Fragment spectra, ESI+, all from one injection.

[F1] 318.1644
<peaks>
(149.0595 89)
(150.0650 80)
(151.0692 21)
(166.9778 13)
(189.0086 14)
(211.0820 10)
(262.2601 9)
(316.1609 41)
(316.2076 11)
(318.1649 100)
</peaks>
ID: No confident match or formula. RT 168 s.

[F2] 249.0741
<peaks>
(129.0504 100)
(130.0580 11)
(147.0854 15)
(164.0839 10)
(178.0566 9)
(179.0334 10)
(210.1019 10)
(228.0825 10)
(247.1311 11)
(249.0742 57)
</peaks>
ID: No confident match or formula. RT 198 s.

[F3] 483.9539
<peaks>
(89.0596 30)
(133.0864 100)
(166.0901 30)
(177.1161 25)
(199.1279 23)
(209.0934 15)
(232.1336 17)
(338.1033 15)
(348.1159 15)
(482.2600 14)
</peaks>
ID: Low-mass fragments fit 133.0864 C6H13O3+, 89.0596 C4H9O2+. Often a marker: 133.0864 (polyethylene glycol unit), 89.0596 (polyethylene glycol unit); isomers are possible. RT 217 s.

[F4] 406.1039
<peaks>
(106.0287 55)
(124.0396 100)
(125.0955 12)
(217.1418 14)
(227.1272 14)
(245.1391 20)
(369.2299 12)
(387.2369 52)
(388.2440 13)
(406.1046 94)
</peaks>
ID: Low-mass fragments fit 124.0396 C6H6NO2+. RT 242 s.

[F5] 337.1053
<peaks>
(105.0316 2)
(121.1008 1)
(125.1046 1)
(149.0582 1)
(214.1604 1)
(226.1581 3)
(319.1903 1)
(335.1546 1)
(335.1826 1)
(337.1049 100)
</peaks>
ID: Peaks explained: 121.1008 C9H13+, 105.0316 C5H6NaO+. Ion formula probably C18H18NaO5+. RT 258 s.

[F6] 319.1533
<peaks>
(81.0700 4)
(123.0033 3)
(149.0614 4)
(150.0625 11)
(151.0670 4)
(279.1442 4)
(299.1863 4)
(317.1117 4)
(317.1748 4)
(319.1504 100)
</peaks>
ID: Low-mass fragments fit 81.0700 C6H9+. RT 264 s.

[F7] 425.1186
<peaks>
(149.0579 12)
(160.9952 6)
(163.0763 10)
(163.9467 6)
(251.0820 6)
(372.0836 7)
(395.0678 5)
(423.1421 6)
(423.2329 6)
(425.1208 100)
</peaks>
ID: Ion formula probably C21H22NaO8+. A better scan would help confirm this. RT 264 s.

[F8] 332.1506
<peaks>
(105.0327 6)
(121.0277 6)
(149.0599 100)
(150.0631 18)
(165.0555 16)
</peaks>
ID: [M+NH4]+ of C18H18O5, probably Diethylene glycol dibenzoate, O=C(OCCOCCOC(=O)c1ccccc1)c1ccccc1. A better scan would help confirm this. Estimated probability 0.76. RT 269 s.
Possible structures for C18H18O5 [M+NH4]+ (probability): 76% Diethylene glycol dibenzoate, O=C(OCCOCCOC(=O)c1ccccc1)c1ccccc1; 24% other

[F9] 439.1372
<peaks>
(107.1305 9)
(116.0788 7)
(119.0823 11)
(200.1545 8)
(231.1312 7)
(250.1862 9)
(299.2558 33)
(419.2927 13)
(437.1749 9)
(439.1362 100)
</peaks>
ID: Not annotated. RT 314 s.

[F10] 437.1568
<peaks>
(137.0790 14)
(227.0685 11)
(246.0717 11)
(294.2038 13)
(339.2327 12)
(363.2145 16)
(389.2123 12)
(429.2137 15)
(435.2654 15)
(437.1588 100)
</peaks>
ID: Ion formula probably C23H26NaO7+. RT 346 s.

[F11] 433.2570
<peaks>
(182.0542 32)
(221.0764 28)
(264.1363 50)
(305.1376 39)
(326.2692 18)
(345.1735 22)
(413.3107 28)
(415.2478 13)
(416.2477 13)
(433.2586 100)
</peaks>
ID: Losses from the precursor: H2O to 415.2478. RT 350 s.

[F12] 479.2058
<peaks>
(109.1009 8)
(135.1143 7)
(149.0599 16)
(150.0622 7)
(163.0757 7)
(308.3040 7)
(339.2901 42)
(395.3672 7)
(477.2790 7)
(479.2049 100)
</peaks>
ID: Low-mass fragments fit 109.1009 C8H13+. RT 350 s.

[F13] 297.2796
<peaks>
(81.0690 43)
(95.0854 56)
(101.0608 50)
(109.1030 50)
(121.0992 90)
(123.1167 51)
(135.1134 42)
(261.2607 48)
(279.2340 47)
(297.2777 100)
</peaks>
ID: Fragments: 123.1167 C9H15+, 95.0854 C7H11+, 81.0690 C6H9+. Composition C19H37O2+; not identified further. RT 385 s.

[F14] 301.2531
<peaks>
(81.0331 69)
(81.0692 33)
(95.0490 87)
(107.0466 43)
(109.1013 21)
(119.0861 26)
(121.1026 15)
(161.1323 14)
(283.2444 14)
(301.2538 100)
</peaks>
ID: Ion formula probably C21H33O+. Estimated probability 0.86. RT 425 s.
Possible structures for C21H32O [M+H]+ (probability): 25% Allylestrenol, C=CCC1(O)CCC2C3CCC4=CCCCC4C3CCC21C; 7% C=CC1=CCC2C3CCC4CC(O)CCC4(C)C3CCC12C; 68% other

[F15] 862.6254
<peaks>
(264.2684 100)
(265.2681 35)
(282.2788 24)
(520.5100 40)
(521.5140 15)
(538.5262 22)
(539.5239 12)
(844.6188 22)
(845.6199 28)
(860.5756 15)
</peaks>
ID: Probably Hex2Cer 34:1;O2, C46H87NO13, as [M+H]+. Estimated probability 0.82. RT 520 s.

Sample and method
Source: Homo sapiens
Instrument: maXis
Material: feces
Study: Danone fermentation study
Accession: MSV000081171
